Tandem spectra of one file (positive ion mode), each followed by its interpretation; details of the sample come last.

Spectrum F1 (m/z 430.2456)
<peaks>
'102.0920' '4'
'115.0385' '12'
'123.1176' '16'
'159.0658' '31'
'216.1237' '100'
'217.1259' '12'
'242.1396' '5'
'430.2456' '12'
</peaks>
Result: Likely COC(=O)CCC(=O)OCCN1C(C)(C)CC(OC(=O)CCC(=O)OC)CC1(C)C (C21H35NO8, [M+H]+). RT 3.4 min.
Annotated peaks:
  102.0920 C5H12NO+
  115.0385 C5H7O3+ (*C(=O)CCC(=O)OC)
  123.1176 C9H15+
  159.0658 C7H11O4+ (*CCOC(=O)CCC(=O)OC)
  216.1237 C10H18NO4+
  242.1396 C12H20NO4+
  430.2456 C21H36NO8+ precursor
Chance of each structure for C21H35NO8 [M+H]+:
  COC(=O)CCC(=O)OCCN1C(C)(C)CC(OC(=O)CCC(=O)OC)CC1(C)C 0.78
  something else 0.22

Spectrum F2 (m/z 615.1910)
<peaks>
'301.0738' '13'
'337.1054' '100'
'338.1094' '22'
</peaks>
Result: Not annotated. RT 2.7 min.

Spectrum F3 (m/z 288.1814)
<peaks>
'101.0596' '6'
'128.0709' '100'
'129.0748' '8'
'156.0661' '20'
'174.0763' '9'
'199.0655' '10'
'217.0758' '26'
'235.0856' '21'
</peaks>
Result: Ion C14H26NO5+, likely [M+H]+ of C14H25NO5; structure open. RT 3.1 min.
Annotated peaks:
  101.0596 C5H9O2+
  128.0709 C6H10NO2+
  156.0661 C7H10NO3+
  174.0763 C7H12NO4+
Chance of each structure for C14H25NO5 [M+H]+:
  CC(C)(C)OC(=O)N1CCCC(C(=O)OCCCO)C1 (in silico) 0.09
  COCCOC(=O)C1CCCN(C(=O)OC(C)(C)C)C1 (in silico) 0.05
  something else 0.86

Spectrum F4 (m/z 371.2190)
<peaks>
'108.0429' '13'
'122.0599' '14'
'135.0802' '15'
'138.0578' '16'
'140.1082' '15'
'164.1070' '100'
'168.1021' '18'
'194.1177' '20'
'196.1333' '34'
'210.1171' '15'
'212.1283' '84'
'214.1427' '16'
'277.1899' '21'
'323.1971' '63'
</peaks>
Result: Best ion formula, uncertain: C18H31N2O6+. RT 2.4 min.
Annotated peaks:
  122.0599 C7H8NO+
  135.0802 C9H11O+
  140.1082 C8H14NO+
  164.1070 C10H14NO+
  168.1021 C9H14NO2+
  194.1177 C11H16NO2+
  196.1333 C11H18NO2+
  212.1283 C11H18NO3+
  214.1427 C11H20NO3+
  277.1899 C16H25N2O2+ (loss of C2H6O4)
  323.1971 C17H27N2O4+ (loss of CH4O2)

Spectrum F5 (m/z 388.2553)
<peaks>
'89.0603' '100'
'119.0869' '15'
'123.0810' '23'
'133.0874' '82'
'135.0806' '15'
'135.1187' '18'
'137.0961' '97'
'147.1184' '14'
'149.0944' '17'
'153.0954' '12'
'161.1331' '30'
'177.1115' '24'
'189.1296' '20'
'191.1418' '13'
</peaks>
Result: [M+NH4]+ of C16H34O9; best candidate, uncertain: Octaethylene glycol, OCCOCCOCCOCCOCCOCCOCCOCCO. RT 2.9 min.
Annotated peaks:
  89.0603 C4H9O2+
  119.0869 C9H11+
  123.0810 C8H11O+
  133.0874 C6H13O3+
  135.0806 C9H11O+
  135.1187 C10H15+
  137.0961 C9H13O+
  147.1184 C11H15+
  161.1331 C12H17+
  177.1115 C8H17O4+
  189.1296 C13H17O+
  191.1418 C13H19O+
Chance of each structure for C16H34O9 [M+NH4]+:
  Octaethylene glycol, OCCOCCOCCOCCOCCOCCOCCOCCO 0.53
  something else 0.47

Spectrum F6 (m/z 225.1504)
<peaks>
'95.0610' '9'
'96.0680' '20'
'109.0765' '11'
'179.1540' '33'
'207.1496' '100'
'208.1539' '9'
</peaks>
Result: Unassigned. RT 2.7 min.

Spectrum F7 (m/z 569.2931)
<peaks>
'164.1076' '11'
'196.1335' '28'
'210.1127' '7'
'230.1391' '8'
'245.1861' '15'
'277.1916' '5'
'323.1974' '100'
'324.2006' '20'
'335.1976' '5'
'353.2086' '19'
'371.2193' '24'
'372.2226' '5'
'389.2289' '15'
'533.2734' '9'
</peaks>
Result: Tentative formulas, best first: C24H45N2O13+, score 0.18. Neutral losses: C6H12O6 to 389.2289, C12H20O10 to 245.1861. RT 2.4 min.

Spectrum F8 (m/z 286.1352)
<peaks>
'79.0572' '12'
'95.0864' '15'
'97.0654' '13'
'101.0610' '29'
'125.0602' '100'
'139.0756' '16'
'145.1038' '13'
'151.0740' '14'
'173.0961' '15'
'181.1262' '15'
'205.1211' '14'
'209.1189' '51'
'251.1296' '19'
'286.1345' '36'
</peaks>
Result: By mass alone: 95.0864 C7H11+. RT 3.4 min.

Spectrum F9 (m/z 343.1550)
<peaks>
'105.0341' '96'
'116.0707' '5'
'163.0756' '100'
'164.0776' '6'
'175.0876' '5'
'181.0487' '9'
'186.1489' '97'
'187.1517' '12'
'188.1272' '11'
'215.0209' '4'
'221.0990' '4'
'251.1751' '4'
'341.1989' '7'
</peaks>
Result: Tentatively Di(propylene glycol) dibenzoate, CC(COCC(C)OC(=O)c1ccccc1)OC(=O)c1ccccc1 or a related isomer (C20H22O5, [M+H]+). RT 2.8 min.
Annotated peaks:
  105.0341 C7H5O+
  163.0756 C10H11O2+
  181.0487 C9H9O4+
Chance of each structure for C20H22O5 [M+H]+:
  Di(propylene glycol) dibenzoate, CC(COCC(C)OC(=O)c1ccccc1)OC(=O)c1ccccc1 0.31
  2-(2-benzoyloxypropoxy)propyl benzoate, CC(COC(=O)c1ccccc1)OCC(C)OC(=O)c1ccccc1 0.19
  3-(3-benzoyloxypropoxy)propyl benzoate, O=C(OCCCOCCCOC(=O)c1ccccc1)c1ccccc1 0.09
  something else 0.41

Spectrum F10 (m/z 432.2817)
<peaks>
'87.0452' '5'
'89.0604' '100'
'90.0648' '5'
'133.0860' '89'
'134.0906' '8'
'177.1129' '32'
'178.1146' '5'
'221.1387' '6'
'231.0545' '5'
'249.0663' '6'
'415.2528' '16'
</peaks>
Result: Likely Nonaethylene glycol, OCCOCCOCCOCCOCCOCCOCCOCCOCCO (C18H38O10, [M+NH4]+). RT 3.0 min.
Annotated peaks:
  87.0452 C4H7O2+
  89.0604 C4H9O2+ (*CCOCCO)
  133.0860 C6H13O3+ (*CCOCCOCCO)
  177.1129 C8H17O4+ (*CCOCCOCCOCCO)
  221.1387 C10H21O5+ (*CCOCCOCCOCCOCCO)
  415.2528 C18H39O10+ (loss of NH3)
Chance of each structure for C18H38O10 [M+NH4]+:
  Nonaethylene glycol, OCCOCCOCCOCCOCCOCCOCCOCCOCCO 0.86
  something else 0.14

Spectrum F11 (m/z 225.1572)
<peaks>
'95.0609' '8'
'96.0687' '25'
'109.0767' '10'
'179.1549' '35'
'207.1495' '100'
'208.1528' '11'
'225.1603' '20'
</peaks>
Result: [M+H]+ of C12H20N2O2; best candidate, uncertain: 8-(1-methylimidazol-2-yl)octanoic acid, Cn1ccnc1CCCCCCCC(=O)O. RT 2.8 min.
Annotated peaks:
  95.0609 C5H7N2+
  109.0767 C6H9N2+
  179.1549 C11H19N2+ (loss of CH2O2)
  207.1495 C12H19N2O+ (loss of H2O)
  225.1603 C12H21N2O2+ precursor
Chance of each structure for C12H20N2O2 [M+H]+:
  8-(1-methylimidazol-2-yl)octanoic acid, Cn1ccnc1CCCCCCCC(=O)O 0.50
  something else 0.50

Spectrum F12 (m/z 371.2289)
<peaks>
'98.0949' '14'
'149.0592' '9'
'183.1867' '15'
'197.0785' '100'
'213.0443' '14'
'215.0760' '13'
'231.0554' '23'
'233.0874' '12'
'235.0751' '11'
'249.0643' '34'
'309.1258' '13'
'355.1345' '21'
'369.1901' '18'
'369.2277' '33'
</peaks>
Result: Best ion formula, uncertain: C16H35O9+. This scan alone may not settle the call. Much of the strong signal is not assigned to this ion. RT 3.0 min.

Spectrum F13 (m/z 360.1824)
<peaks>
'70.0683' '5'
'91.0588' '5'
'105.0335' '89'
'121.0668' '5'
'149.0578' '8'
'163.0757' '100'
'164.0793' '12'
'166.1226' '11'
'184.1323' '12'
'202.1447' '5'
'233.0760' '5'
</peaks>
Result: [M+NH4]+ of C20H22O5; best candidate, uncertain: Di(propylene glycol) dibenzoate, CC(COCC(C)OC(=O)c1ccccc1)OC(=O)c1ccccc1. RT 2.8 min.
Annotated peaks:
  105.0335 C7H5O+
  163.0757 C10H11O2+
  166.1226 C10H16NO+
  184.1323 C10H18NO2+
  202.1447 C10H20NO3+
Chance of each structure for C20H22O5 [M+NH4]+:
  Di(propylene glycol) dibenzoate, CC(COCC(C)OC(=O)c1ccccc1)OC(=O)c1ccccc1 0.61
  2-(2-benzoyloxypropoxy)propyl benzoate, CC(COC(=O)c1ccccc1)OCC(C)OC(=O)c1ccccc1 0.14
  2-(1-benzoyloxypropan-2-yloxy)propyl benzoate, CC(COC(=O)c1ccccc1)OC(C)COC(=O)c1ccccc1 0.06
  3-(3-benzoyloxypropoxy)propyl benzoate, O=C(OCCCOCCCOC(=O)c1ccccc1)c1ccccc1 0.04
  something else 0.15

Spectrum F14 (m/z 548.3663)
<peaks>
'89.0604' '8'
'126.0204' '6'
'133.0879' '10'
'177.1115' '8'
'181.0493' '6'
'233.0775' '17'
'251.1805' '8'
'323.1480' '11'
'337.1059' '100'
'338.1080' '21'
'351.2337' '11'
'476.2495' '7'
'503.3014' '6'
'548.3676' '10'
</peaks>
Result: Best ion formula, uncertain: C24H54NO12+. This scan alone may not settle the call. Much of the strong signal is not assigned to this ion. RT 3.2 min.

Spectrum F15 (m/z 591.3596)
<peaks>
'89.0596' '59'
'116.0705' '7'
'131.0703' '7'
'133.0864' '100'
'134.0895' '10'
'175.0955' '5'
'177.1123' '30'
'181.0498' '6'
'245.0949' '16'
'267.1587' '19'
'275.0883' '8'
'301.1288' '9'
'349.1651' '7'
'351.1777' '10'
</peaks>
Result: Likely HO-PEG13-OH, OCCOCCOCCOCCOCCOCCOCCOCCOCCOCCOCCOCCOCCO (C26H54O14, [M+H]+). RT 3.4 min.
Annotated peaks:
  89.0596 C4H9O2+ (*CCOCCO)
  131.0703 C6H11O3+
  133.0864 C6H13O3+ (*CCOCCOCCO)
  175.0955 C8H15O4+
  177.1123 C8H17O4+ (*CCOCCOCCOCCO)
  181.0498 C9H9O4+
  245.0949 C18H13O+
  267.1587 C15H23O4+
  301.1288 C14H21O7+
Chance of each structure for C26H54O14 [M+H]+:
  HO-PEG13-OH, OCCOCCOCCOCCOCCOCCOCCOCCOCCOCCOCCOCCOCCO 0.74
  something else 0.26

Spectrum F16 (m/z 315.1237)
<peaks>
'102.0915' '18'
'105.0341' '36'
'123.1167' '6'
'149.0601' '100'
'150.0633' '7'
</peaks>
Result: [M+H]+ of C18H18O5; best candidate, uncertain: Diethylene glycol dibenzoate, O=C(OCCOCCOC(=O)c1ccccc1)c1ccccc1. RT 2.4 min.
Annotated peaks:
  105.0341 C7H5O+
  149.0601 C9H9O2+
Chance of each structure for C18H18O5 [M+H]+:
  Diethylene glycol dibenzoate, O=C(OCCOCCOC(=O)c1ccccc1)c1ccccc1 0.55
  something else 0.45

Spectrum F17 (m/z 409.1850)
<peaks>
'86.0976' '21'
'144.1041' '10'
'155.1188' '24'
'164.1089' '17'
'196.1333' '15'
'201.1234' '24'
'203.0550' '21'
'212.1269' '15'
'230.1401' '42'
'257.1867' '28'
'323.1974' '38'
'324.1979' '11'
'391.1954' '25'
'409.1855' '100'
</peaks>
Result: By mass alone: 86.0976 C5H12N+. RT 2.8 min.

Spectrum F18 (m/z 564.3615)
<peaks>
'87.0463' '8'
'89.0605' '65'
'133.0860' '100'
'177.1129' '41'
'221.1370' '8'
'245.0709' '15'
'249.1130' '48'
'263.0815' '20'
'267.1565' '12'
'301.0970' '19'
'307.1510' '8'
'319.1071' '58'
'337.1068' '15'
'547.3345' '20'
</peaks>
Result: Likely dodecaethylene glycol, OCCOCCOCCOCCOCCOCCOCCOCCOCCOCCOCCOCCO (C24H50O13, [M+NH4]+). RT 3.3 min.
Annotated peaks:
  89.0605 C4H9O2+ (*CCOCCO)
  133.0860 C6H13O3+ (*CCOCCOCCO)
  177.1129 C8H17O4+ (*CCOCCOCCOCCO)
  221.1370 C10H21O5+ (*CCOCCOCCOCCOCCO)
  249.1130 C14H17O4+
  547.3345 C24H51O13+ (loss of NH3)
Chance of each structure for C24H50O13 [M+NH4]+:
  dodecaethylene glycol, OCCOCCOCCOCCOCCOCCOCCOCCOCCOCCOCCOCCO 0.81
  something else 0.19

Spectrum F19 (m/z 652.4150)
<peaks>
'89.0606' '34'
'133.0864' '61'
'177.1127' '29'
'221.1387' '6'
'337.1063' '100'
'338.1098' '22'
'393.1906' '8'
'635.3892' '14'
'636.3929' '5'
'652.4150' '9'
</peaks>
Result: The ion is C28H62NO15+. RT 3.5 min.
Annotated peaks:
  89.0606 C4H9O2+
  133.0864 C6H13O3+
  177.1127 C8H17O4+
  221.1387 C10H21O5+
  635.3892 C28H59O15+ (loss of NH3)
  652.4150 C28H62NO15+ precursor

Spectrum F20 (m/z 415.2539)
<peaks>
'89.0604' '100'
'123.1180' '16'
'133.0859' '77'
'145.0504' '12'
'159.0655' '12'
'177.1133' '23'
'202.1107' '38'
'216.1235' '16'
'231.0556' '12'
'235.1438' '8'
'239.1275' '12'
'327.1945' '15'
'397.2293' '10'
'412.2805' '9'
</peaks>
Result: Likely Nonaethylene glycol, OCCOCCOCCOCCOCCOCCOCCOCCOCCO (C18H38O10, [M+H]+). Class: Organooxygen compounds. RT 3.0 min.
Annotated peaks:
  89.0604 C4H9O2+ (*CCOCCO)
  123.1180 C9H15+
  133.0859 C6H13O3+ (*CCOCCOCCO)
  145.0504 C6H9O4+
  159.0655 C7H11O4+
  177.1133 C8H17O4+ (*CCOCCOCCOCCO)
Chance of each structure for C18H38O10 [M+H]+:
  Nonaethylene glycol, OCCOCCOCCOCCOCCOCCOCCOCCOCCO 0.76
  something else 0.24

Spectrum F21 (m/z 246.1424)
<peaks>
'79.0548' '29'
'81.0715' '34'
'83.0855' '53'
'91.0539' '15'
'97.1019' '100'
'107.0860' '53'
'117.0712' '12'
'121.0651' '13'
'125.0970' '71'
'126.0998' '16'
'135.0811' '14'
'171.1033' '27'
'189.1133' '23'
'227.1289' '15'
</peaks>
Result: Best ion formula, uncertain: C12H21O5+. What was isolated is the M+1 isotope of that ion. RT 3.4 min.

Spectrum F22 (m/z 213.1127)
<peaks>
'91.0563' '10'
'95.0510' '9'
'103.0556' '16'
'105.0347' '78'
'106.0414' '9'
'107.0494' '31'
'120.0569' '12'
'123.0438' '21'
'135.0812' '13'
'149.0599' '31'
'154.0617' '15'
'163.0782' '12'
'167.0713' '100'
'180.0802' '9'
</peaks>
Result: Ion C11H17O4+, likely [M+H]+ of C11H16O4; structure open. RT 2.5 min.
Annotated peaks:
  95.0510 C6H7O+
  103.0556 C8H7+
  105.0347 C7H5O+
  107.0494 C7H7O+
  123.0438 C7H7O2+ (loss of C4H10O2)
  135.0812 C9H11O+ (loss of C2H6O3)
  149.0599 C9H9O2+ (loss of C2H8O2)
  167.0713 C9H11O3+ (loss of C2H6O)
Chance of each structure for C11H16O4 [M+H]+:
  4-(3-hydroxypropyl)-2,6-dimethoxyphenol, COc1cc(CCCO)cc(OC)c1O 0.10
  2-[2-hydroxyethoxy(phenyl)methoxy]ethanol, OCCOC(OCCO)c1ccccc1 0.04
  something else 0.86

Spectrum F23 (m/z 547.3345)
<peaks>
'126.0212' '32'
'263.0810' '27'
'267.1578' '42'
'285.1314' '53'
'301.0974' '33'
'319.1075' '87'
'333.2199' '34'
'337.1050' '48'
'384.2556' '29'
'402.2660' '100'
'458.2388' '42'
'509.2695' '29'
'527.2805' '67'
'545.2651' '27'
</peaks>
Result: The ion is C24H51O13+. This scan alone may not settle the call. Much of the strong signal is not assigned to this ion. RT 3.3 min.

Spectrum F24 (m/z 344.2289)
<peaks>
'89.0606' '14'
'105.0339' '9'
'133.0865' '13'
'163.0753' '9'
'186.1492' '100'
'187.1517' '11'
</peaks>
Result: Best ion formula, uncertain: C14H34NO8+. RT 2.6 min.
Annotated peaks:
  89.0606 C4H9O2+
  105.0339 C7H5O+
  133.0865 C6H13O3+
  163.0753 C10H11O2+
  186.1492 C10H20NO2+

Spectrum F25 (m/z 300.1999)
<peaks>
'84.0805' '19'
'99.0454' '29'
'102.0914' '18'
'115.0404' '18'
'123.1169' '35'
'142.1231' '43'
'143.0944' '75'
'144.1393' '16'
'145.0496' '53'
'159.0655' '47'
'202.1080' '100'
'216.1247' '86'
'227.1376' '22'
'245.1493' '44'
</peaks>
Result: By mass alone: 84.0805 C5H10N+. RT 2.9 min.

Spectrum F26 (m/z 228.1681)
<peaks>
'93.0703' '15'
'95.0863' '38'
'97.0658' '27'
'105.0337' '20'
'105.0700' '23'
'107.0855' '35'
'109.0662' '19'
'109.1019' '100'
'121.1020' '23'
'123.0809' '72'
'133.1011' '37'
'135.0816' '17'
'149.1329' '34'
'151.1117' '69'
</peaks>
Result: Ion C13H23O3+, likely [M+H]+ of C13H22O3; structure open. What was isolated is the M+1 isotope of that ion. RT 3.4 min.

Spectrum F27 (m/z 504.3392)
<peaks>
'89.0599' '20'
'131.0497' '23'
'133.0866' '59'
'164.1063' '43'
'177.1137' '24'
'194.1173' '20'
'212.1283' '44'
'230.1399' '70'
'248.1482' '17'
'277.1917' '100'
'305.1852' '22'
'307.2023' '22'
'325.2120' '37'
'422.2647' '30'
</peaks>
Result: The ion is C22H50NO11+. Class: Organooxygen compounds. This scan alone may not settle the call. RT 3.1 min.
Annotated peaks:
  89.0599 C4H9O2+
  131.0497 C9H7O+
  133.0866 C6H13O3+
  164.1063 C10H14NO+
  177.1137 C8H17O4+
  194.1173 C11H16NO2+
  212.1283 C11H18NO3+
  230.1399 C11H20NO4+
  248.1482 C11H22NO5+

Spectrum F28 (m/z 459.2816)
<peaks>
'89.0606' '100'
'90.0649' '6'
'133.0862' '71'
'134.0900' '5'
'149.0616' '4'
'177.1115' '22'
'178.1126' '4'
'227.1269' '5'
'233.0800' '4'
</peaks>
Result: Likely decaethylene glycol, OCCOCCOCCOCCOCCOCCOCCOCCOCCOCCO (C20H42O11, [M+H]+). Class: Organooxygen compounds. RT 3.1 min.
Annotated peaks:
  89.0606 C4H9O2+ (*CCOCCO)
  133.0862 C6H13O3+ (*CCOCCOCCO)
  149.0616 C9H9O2+
  177.1115 C8H17O4+ (*CCOCCOCCOCCO)
  227.1269 C12H19O4+
  233.0800 C13H13O4+
Chance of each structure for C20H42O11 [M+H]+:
  decaethylene glycol, OCCOCCOCCOCCOCCOCCOCCOCCOCCOCCO 0.89
  something else 0.11

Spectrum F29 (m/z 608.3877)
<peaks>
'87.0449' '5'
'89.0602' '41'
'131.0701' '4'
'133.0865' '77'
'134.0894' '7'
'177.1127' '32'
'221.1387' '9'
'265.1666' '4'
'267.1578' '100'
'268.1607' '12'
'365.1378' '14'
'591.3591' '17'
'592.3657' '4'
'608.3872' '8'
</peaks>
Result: Likely HO-PEG13-OH, OCCOCCOCCOCCOCCOCCOCCOCCOCCOCCOCCOCCOCCO (C26H54O14, [M+NH4]+). Class: Organooxygen compounds. RT 3.4 min.
Annotated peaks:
  87.0449 C4H7O2+
  89.0602 C4H9O2+ (*CCOCCO)
  131.0701 C6H11O3+
  133.0865 C6H13O3+ (*CCOCCOCCO)
  177.1127 C8H17O4+ (*CCOCCOCCOCCO)
  221.1387 C10H21O5+ (*CCOCCOCCOCCOCCO)
  265.1666 C12H25O6+ (*CCOCCOCCOCCOCCOCCO)
  267.1578 C15H23O4+
  591.3591 C26H55O14+ (loss of NH3)
  608.3872 C26H58NO14+ precursor
Chance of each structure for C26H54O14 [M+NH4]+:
  HO-PEG13-OH, OCCOCCOCCOCCOCCOCCOCCOCCOCCOCCOCCOCCOCCO 0.72
  something else 0.28

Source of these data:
Organism or sample type: Homo sapiens
MS platform: maXis
Preparation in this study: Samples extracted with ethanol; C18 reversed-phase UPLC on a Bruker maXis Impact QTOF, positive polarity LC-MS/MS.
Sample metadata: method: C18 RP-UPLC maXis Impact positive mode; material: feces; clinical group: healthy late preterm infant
